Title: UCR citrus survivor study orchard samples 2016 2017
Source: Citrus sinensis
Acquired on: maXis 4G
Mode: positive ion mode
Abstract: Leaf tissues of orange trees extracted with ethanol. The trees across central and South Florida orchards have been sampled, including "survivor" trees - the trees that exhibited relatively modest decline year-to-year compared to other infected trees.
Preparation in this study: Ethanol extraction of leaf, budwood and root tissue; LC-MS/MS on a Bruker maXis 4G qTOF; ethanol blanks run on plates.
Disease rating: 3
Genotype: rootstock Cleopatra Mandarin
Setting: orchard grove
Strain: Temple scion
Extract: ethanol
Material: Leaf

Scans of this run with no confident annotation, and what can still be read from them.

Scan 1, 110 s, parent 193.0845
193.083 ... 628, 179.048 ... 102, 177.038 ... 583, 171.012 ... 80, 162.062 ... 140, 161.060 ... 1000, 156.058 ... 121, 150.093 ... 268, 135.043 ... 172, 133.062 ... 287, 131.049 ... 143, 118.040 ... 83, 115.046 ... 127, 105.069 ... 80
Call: Ion formula probably C11H13O3+.

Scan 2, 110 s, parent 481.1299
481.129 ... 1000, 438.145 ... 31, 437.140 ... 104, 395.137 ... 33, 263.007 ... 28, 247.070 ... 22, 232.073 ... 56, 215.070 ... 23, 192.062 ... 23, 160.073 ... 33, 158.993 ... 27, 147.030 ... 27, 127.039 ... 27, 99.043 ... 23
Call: Ion formula probably C22H25O12+. A better scan would help confirm this.

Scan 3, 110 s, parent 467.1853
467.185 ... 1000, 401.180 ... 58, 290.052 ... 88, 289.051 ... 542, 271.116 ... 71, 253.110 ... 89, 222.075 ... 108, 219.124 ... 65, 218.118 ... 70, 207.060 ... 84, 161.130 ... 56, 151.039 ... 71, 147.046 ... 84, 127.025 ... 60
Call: Ion formula probably C21H32NaO10+. A better scan would help confirm this. Confidence 0.69.
Annotated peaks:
- 151.039 C8H7O3+
- 207.060 C9H12NaO4+
- 271.116 C13H19O6+
- 401.180 C19H29O9+ (C2H3NaO lost)
- 467.185 C21H32NaO10+ (precursor)
